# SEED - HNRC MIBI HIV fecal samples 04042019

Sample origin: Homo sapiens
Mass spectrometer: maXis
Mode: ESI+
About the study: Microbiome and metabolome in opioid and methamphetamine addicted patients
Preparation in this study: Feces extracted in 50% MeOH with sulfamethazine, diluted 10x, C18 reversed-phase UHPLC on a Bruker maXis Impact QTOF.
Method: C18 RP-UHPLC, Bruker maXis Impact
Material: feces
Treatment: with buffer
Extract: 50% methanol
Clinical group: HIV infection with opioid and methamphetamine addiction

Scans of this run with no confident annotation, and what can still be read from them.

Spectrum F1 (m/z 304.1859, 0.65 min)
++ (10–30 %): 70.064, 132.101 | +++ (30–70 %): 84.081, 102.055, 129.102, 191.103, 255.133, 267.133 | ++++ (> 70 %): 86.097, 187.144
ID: Best ion formula, uncertain: C13H26N3O5+.
Structure candidates for C13H25N3O5 [M+H]+, most likely first: Thr-Ile-Ala, CCC(C)C(NC(=O)C(N)C(C)O)C(=O)NC(C)C(=O)O: 0.07 | Ala-Thr-Leu, CC(C)CC(NC(=O)C(NC(=O)C(C)N)C(C)O)C(=O)O: 0.06 | Ile-Thr-Ala, CCC(C)C(N)C(=O)NC(C(=O)NC(C)C(=O)O)C(C)O: 0.06 | CCC(C)C(N)C(=O)NC(C)C(=O)NC(CCO)C(=O)O (in silico): 0.04 | none of these: 0.77
Peaks: 70.064 C4H8N+ | 84.081 C5H10N+ | 86.097 C5H12N+ | 102.055 C4H8NO2+ | 129.102 C6H13N2O+ | 132.101 C6H14NO2+ | 187.144 C9H19N2O2+ | 255.133 C12H19N2O4+

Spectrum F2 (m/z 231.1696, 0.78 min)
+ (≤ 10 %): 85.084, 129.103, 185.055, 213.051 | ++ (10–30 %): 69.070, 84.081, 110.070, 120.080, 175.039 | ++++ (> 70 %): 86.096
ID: Tentatively H-Ile-Val-OH, CCC(C)C(N)C(=O)NC(C(=O)O)C(C)C or a related isomer (C11H22N2O3, [M+H]+). Class: Carboxylic acids and derivatives.
Structure candidates for C11H22N2O3 [M+H]+, most likely first: H-Ile-Val-OH, CCC(C)C(N)C(=O)NC(C(=O)O)C(C)C: 0.48 | Leucylvaline, CC(C)CC(N)C(=O)NC(C(=O)O)C(C)C: 0.06 | none of these: 0.46
Peaks: 69.070 C5H9+ | 84.081 C5H10N+ | 86.096 C5H12N+

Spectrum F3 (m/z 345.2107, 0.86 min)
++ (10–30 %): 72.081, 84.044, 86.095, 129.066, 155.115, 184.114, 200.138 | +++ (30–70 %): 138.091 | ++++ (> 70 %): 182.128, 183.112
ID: Tentatively Gln-Val-Val, CC(C)C(NC(=O)C(NC(=O)C(N)CCC(N)=O)C(C)C)C(=O)O or a related isomer (C15H28N4O5, [M+H]+).
Structure candidates for C15H28N4O5 [M+H]+, most likely first: Gln-Val-Val, CC(C)C(NC(=O)C(NC(=O)C(N)CCC(N)=O)C(C)C)C(=O)O: 0.39 | none of these: 0.61
Peaks: 72.081 C4H10N+ | 84.044 C4H6NO+ | 86.095 C5H12N+ | 129.066 C5H9N2O2+ | 138.091 C8H12NO+ | 182.128 C9H16N3O+ | 183.112 C9H15N2O2+ | 200.138 C9H18N3O2+

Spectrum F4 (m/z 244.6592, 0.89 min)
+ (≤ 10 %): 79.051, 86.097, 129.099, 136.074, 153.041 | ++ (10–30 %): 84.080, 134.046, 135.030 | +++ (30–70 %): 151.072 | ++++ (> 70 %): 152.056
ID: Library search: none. No confident formula.

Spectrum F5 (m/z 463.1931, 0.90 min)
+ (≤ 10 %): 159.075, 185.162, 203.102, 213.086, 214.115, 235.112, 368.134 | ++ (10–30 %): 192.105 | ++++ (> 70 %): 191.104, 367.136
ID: Tentatively O=C(O)C1OC(Nc2nc(NC3CC3)c3ncn(C4C=CC(CO)C4)c3n2)C(O)C(O)C1O or a related isomer (C20H26N6O7, [M+H]+).
Structure candidates for C20H26N6O7 [M+H]+, most likely first: O=C(O)C1OC(Nc2nc(NC3CC3)c3ncn(C4C=CC(CO)C4)c3n2)C(O)C(O)C1O: 0.41 | abacavir 5'-glucuronide, Nc1nc(NC2CC2)c2ncn(C3C=CC(COC4OC(C(=O)O)C(O)C(O)C4O)C3)c2n1: 0.24 | none of these: 0.35
Peaks: 159.075 C6H11N2O3+ | 191.104 C8H11N6+ | 213.086 C9H13N2O4+ | 368.134 C18H18N5O4+

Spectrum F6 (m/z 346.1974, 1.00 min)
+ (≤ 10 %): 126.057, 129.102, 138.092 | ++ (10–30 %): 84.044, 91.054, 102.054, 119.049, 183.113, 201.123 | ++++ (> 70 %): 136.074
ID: Tentatively Glu-Val-Val, CC(C)C(NC(=O)C(NC(=O)C(N)CCC(=O)O)C(C)C)C(=O)O or a related isomer (C15H27N3O6, [M+H]+).
Structure candidates for C15H27N3O6 [M+H]+, most likely first: Glu-Val-Val, CC(C)C(NC(=O)C(NC(=O)C(N)CCC(=O)O)C(C)C)C(=O)O: 0.41 | Val-Glu-Val, CC(C)C(N)C(=O)NC(CCC(=O)O)C(=O)NC(C(=O)O)C(C)C: 0.05 | none of these: 0.54
Peaks: 84.044 C4H6NO+ | 91.054 C7H7+ | 102.054 C4H8NO2+ | 119.049 C8H7O+ | 129.102 C6H13N2O+ | 136.074 C8H10NO+ | 138.092 C8H12NO+ | 183.113 C9H15N2O2+ | 201.123 C9H17N2O3+

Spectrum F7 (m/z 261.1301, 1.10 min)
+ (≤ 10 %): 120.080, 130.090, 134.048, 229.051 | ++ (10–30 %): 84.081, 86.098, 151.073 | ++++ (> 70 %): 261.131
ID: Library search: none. No confident formula.

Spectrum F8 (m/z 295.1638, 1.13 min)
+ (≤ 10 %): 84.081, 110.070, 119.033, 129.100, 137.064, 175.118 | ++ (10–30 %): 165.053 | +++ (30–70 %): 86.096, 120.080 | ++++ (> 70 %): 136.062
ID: Tentatively H-Tyr-Leu-OH, CC(C)CC(NC(=O)C(N)Cc1ccc(O)cc1)C(=O)O or a related isomer (C15H22N2O4, [M+H]+). This scan alone may not settle the call.
Structure candidates for C15H22N2O4 [M+H]+, most likely first: H-Tyr-Leu-OH, CC(C)CC(NC(=O)C(N)Cc1ccc(O)cc1)C(=O)O: 0.22 | H-Tyr-Ile-OH, CCC(C)C(NC(=O)C(N)Cc1ccc(O)cc1)C(=O)O: 0.05 | none of these: 0.73
Peaks: 84.081 C5H10N+ | 86.096 C5H12N+ | 119.033 C4H7O4+ | 136.062 C7H8N2O+•

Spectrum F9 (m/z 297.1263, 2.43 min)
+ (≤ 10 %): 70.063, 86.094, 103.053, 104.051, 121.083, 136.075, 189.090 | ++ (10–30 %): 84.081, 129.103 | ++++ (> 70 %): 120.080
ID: [M+H]+ of C14H20N2O3S; probably H-Phe-Met-OH, CSCCC(NC(=O)C(N)Cc1ccccc1)C(=O)O or a near isomer. Class: Carboxylic acids and derivatives. This scan alone may not settle the call.
Structure candidates for C14H20N2O3S [M+H]+, most likely first: H-Phe-Met-OH, CSCCC(NC(=O)C(N)Cc1ccccc1)C(=O)O: 0.88 | none of these: 0.12
Peaks: 84.081 C5H10N+ | 103.053 C8H7+

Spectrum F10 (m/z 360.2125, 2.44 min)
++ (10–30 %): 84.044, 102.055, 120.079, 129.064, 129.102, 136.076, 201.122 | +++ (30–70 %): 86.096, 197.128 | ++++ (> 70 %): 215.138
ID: Tentatively Glu-Val-Leu, CC(C)CC(NC(=O)C(NC(=O)C(N)CCC(=O)O)C(C)C)C(=O)O or a related isomer (C16H29N3O6, [M+H]+).
Structure candidates for C16H29N3O6 [M+H]+, most likely first: Glu-Val-Leu, CC(C)CC(NC(=O)C(NC(=O)C(N)CCC(=O)O)C(C)C)C(=O)O: 0.11 | Glu-Leu-Val, CC(C)CC(NC(=O)C(N)CCC(=O)O)C(=O)NC(C(=O)O)C(C)C: 0.09 | Glu-Val-Ile, CCC(C)C(NC(=O)C(NC(=O)C(N)CCC(=O)O)C(C)C)C(=O)O: 0.04 | Glu-Ile-Val, CCC(C)C(NC(=O)C(N)CCC(=O)O)C(=O)NC(C(=O)O)C(C)C: 0.04 | none of these: 0.72
Peaks: 84.044 C4H6NO+ | 86.096 C5H12N+ | 102.055 C4H8NO2+ | 129.102 C6H13N2O+ | 197.128 C10H17N2O2+ | 201.122 C9H17N2O3+ | 215.138 C10H19N2O3+

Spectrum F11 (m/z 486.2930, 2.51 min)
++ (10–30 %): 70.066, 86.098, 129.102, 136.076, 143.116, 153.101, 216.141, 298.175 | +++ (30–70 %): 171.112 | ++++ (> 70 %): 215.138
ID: Ion C22H40N5O7+, likely [M+H]+ of C22H39N5O7; structure open.
Peaks: 129.102 C6H13N2O+ | 136.076 C8H10NO+ | 153.101 C6H11N5+• | 171.112 C8H15N2O2+ | 215.138 C10H19N2O3+ | 298.175 C14H24N3O4+

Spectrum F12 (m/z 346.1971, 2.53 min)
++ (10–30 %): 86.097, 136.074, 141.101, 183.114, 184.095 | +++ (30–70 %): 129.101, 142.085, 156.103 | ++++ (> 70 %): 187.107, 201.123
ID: Ion C15H28N3O6+, likely [M+H]+ of C15H27N3O6; structure open.
Structure candidates for C15H27N3O6 [M+H]+, most likely first: Leu-Asp-Val, CC(C)CC(N)C(=O)NC(CC(=O)O)C(=O)NC(C(=O)O)C(C)C: 0.12 | Val-Asp-Ile, CCC(C)C(NC(=O)C(CC(=O)O)NC(=O)C(N)C(C)C)C(=O)O: 0.10 | Asp-Ile-Val, CCC(C)C(NC(=O)C(N)CC(=O)O)C(=O)NC(C(=O)O)C(C)C: 0.08 | Ile-Asp-Val, CCC(C)C(N)C(=O)NC(CC(=O)O)C(=O)NC(C(=O)O)C(C)C: 0.08 | Asp-Leu-Val, CC(C)CC(NC(=O)C(N)CC(=O)O)C(=O)NC(C(=O)O)C(C)C: 0.07 | none of these: 0.55
Peaks: 86.097 C5H12N+ | 129.101 C6H13N2O+ | 141.101 C7H13N2O+ | 142.085 C7H12NO2+ | 184.095 C9H14NO3+ | 187.107 C8H15N2O3+ | 201.123 C9H17N2O3+

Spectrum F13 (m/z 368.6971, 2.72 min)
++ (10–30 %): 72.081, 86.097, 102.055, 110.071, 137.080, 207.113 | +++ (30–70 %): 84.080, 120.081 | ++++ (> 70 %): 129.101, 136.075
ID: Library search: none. No confident formula. By mass alone: 136.075 C8H10NO+, 102.055 C4H8NO2+, 86.097 C5H12N+, 84.080 C5H10N+, 72.081 C4H10N+.

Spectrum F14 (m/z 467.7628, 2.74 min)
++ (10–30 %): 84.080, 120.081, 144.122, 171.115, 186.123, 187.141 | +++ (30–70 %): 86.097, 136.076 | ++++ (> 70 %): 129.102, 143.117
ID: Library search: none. No confident formula. By mass alone: 86.097 C5H12N+, 84.080 C5H10N+.

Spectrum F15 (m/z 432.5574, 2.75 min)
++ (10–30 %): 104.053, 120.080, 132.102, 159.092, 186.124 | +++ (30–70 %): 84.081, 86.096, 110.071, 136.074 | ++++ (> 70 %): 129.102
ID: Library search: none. No confident formula. By mass alone: 159.092 C10H11N2+, 132.102 C6H14NO2+, 110.071 C5H8N3+, 86.096 C5H12N+, 84.081 C5H10N+.

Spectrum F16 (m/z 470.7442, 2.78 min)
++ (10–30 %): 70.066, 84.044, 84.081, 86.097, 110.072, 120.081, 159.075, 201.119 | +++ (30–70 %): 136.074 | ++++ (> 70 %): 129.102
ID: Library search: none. No confident formula. By mass alone: 159.075 C6H11N2O3+, 129.102 C6H13N2O+, 86.097 C5H12N+, 84.081 C5H10N+, 84.044 C4H6NO+.

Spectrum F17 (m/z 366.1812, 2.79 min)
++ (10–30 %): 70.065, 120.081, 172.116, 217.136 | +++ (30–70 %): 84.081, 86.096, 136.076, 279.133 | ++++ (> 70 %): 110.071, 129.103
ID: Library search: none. No confident formula. By mass alone: 86.096 C5H12N+, 84.081 C5H10N+, 70.065 C4H8N+.

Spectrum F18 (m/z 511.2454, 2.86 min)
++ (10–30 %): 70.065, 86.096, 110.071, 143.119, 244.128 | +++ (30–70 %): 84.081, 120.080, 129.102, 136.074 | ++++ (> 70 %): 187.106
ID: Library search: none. No confident formula. By mass alone: 129.102 C6H13N2O+, 86.096 C5H12N+, 84.081 C5H10N+, 70.065 C4H8N+.

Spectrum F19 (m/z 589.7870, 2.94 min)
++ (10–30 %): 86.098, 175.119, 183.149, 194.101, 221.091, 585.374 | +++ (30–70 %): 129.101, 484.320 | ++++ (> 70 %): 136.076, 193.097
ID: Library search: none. No confident formula. By mass alone: 136.076 C8H10NO+.

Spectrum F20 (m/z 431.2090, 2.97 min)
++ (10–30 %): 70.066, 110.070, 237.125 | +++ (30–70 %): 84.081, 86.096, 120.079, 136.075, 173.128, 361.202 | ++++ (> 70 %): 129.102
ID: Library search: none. No confident formula. By mass alone: 136.075 C8H10NO+, 129.102 C6H13N2O+, 86.096 C5H12N+, 84.081 C5H10N+, 70.066 C4H8N+.

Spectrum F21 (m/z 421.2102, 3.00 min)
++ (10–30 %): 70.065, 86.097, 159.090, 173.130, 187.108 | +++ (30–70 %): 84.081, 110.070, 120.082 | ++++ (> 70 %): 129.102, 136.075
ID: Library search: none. No confident formula. By mass alone: 129.102 C6H13N2O+, 110.070 C5H8N3+, 86.097 C5H12N+, 84.081 C5H10N+, 70.065 C4H8N+.

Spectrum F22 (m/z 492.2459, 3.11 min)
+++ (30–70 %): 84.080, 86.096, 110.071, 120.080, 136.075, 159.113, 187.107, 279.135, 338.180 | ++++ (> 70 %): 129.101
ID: Ion C23H34N5O7+, likely [M+H]+ of C23H33N5O7; structure open. This scan alone may not settle the call.
Structure candidates for C23H33N5O7 [M+H]+, most likely first: CC(C)C(NC(=O)C(N)CO)C(=O)NC(C(=O)NC(Cc1c[nH]c2ccccc12)C(=O)O)C(C)O (in silico): 0.17 | none of these: 0.83
Peaks: 84.080 C5H10N+ | 86.096 C5H12N+ | 110.071 C5H8N3+ | 129.101 C6H13N2O+ | 136.075 C8H10NO+ | 159.113 C7H15N2O2+ | 187.107 C8H15N2O3+ | 279.135 C17H17N3O+• | 338.180 C15H24N5O4+

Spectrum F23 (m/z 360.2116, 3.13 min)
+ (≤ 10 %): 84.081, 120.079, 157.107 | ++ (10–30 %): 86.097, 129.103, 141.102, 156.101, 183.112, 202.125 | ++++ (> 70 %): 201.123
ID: Tentatively Asp-Leu-Ile, CCC(C)C(NC(=O)C(CC(C)C)NC(=O)C(N)CC(=O)O)C(=O)O or a related isomer (C16H29N3O6, [M+H]+). Class: Polypeptides. This scan alone may not settle the call.
Structure candidates for C16H29N3O6 [M+H]+, most likely first: Asp-Ile-Ile, CCC(C)C(NC(=O)C(NC(=O)C(N)CC(=O)O)C(C)CC)C(=O)O: 0.10 | Asp-Leu-Ile, CCC(C)C(NC(=O)C(CC(C)C)NC(=O)C(N)CC(=O)O)C(=O)O: 0.07 | Asp-Leu-Leu, CC(C)CC(NC(=O)C(CC(C)C)NC(=O)C(N)CC(=O)O)C(=O)O: 0.07 | Asp-Ile-Leu, CCC(C)C(NC(=O)C(N)CC(=O)O)C(=O)NC(CC(C)C)C(=O)O: 0.07 | none of these: 0.69
Peaks: 84.081 C5H10N+ | 129.103 C6H13N2O+ | 141.102 C7H13N2O+ | 156.101 C8H14NO2+ | 183.112 C9H15N2O2+ | 201.123 C9H17N2O3+

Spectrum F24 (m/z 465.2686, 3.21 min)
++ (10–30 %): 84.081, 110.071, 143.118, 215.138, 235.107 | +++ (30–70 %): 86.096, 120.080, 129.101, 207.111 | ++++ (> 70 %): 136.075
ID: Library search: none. No confident formula. By mass alone: 110.071 C5H8N3+, 86.096 C5H12N+, 84.081 C5H10N+.

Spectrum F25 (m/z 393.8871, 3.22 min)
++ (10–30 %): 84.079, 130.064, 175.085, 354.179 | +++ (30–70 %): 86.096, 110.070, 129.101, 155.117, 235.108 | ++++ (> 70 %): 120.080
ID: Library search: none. No confident formula. By mass alone: 155.117 C8H15N2O+, 130.064 C9H8N+, 110.070 C5H8N3+, 86.096 C5H12N+.

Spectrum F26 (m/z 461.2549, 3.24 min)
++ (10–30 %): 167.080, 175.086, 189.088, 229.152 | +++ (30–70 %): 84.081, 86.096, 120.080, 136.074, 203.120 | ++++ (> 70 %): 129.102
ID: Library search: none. No confident formula. By mass alone: 129.102 C6H13N2O+, 86.096 C5H12N+, 84.081 C5H10N+.

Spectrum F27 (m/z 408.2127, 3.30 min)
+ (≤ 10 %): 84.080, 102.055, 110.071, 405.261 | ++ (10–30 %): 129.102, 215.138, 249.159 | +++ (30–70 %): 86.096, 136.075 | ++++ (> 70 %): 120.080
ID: Ion C20H30N3O6+, likely [M+H]+ of C20H29N3O6; structure open.
Peaks: 84.080 C5H10N+ | 86.096 C5H12N+ | 102.055 C4H8NO2+ | 110.071 C5H8N3+ | 129.102 C6H13N2O+ | 136.075 C8H10NO+ | 215.138 C10H19N2O3+ | 249.159 C14H21N2O2+

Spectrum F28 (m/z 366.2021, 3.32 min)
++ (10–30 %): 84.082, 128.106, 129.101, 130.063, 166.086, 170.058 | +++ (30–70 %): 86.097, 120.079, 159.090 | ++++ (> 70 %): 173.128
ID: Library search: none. No confident formula. By mass alone: 173.128 C8H17N2O2+, 166.086 C9H12NO2+, 86.097 C5H12N+.

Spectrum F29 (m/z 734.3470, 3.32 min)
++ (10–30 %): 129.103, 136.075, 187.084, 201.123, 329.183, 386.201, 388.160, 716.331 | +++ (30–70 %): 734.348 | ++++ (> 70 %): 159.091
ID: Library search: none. No confident formula. By mass alone: 159.091 C10H11N2+.

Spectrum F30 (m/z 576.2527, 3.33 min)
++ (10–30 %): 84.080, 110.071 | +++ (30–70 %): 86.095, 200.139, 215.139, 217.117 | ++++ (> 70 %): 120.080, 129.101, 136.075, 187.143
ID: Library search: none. No confident formula. By mass alone: 136.075 C8H10NO+, 110.071 C5H8N3+, 84.080 C5H10N+.

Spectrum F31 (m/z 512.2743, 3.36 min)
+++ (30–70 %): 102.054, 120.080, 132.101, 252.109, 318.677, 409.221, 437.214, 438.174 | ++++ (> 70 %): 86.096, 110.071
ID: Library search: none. No confident formula. By mass alone: 132.101 C6H14NO2+, 110.071 C5H8N3+, 102.054 C4H8NO2+, 86.096 C5H12N+.

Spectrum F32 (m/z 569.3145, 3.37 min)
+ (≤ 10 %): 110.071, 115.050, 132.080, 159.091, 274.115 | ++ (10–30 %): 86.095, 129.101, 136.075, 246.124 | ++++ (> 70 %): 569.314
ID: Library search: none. No confident formula. By mass alone: 159.091 C10H11N2+, 136.075 C8H10NO+, 132.080 C9H10N+, 115.050 C4H7N2O2+, 86.095 C5H12N+.

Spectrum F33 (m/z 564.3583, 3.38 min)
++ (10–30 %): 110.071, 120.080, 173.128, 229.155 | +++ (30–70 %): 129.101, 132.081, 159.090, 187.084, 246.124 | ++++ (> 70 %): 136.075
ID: Best ion formula, uncertain: C24H54NO13+. This scan alone may not settle the call.
Peaks: 246.124 C15H18O3+•

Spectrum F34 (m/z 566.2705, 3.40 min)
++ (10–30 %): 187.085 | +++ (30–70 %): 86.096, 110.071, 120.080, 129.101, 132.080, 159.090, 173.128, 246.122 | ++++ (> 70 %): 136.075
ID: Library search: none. No confident formula. By mass alone: 173.128 C8H17N2O2+, 136.075 C8H10NO+, 132.080 C9H10N+, 86.096 C5H12N+.
